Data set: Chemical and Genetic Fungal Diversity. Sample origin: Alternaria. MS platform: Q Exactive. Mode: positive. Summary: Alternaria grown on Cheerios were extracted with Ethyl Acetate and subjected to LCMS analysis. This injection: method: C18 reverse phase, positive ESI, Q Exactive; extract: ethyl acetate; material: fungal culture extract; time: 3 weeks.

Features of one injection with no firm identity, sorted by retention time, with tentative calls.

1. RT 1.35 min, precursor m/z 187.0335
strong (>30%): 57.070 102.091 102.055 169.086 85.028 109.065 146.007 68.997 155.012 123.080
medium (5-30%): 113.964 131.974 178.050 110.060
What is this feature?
Low-mass fragments fit 85.028 C4H5O2+.

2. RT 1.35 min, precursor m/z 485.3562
strong (>30%): 102.091 [C5H12NO+] 485.358 [precursor]
medium (5-30%): 184.169 [C11H22NO+ (*C1CC(C)(C)N(CCO)C(C)(C)C1)] 302.195 [C15H28NO5+ (*OC(=O)CCC(=O)OC1CC(C)(C)N(CCO)C(C)(C)C1)] 202.107 [C9H16NO4+] 134.060 [C8H8NO+] 123.117 [C9H15+] 84.081 [C5H10N+ tetrahydropyridinium (piperidine type)] 128.107 [C7H14NO+] 224.000
weak (<5%): 162.076 [C6H12NO4+] 385.271
Which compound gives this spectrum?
[M+H]+ of C26H48N2O6, probably CC1(C)CC(OC(=O)CCC(=O)OC2CC(C)(C)N(CCO)C(C)(C)C2)CC(C)(C)N1CCO. Confidence 0.70.
Ranked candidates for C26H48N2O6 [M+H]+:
CC1(C)CC(OC(=O)CCC(=O)OC2CC(C)(C)N(CCO)C(C)(C)C2)CC(C)(C)N1CCO, p=70%
CCON1C(C)(C)CC(OC(=O)CCC(=O)OC2CC(C)(C)N(OCC)C(C)(C)C2)CC1(C)C, p=4%
none of these, p=26%

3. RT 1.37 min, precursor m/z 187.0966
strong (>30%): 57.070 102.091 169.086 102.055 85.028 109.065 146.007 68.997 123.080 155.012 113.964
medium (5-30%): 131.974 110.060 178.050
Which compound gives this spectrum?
Mass differences fit H2O to 169.086, CH2O2 + H2O to 123.080. Low-mass fragments fit 123.080 C8H11O+, 110.060 C6H8NO+, 109.065 C7H9O+, 85.028 C4H5O2+, 57.070 C4H9+.
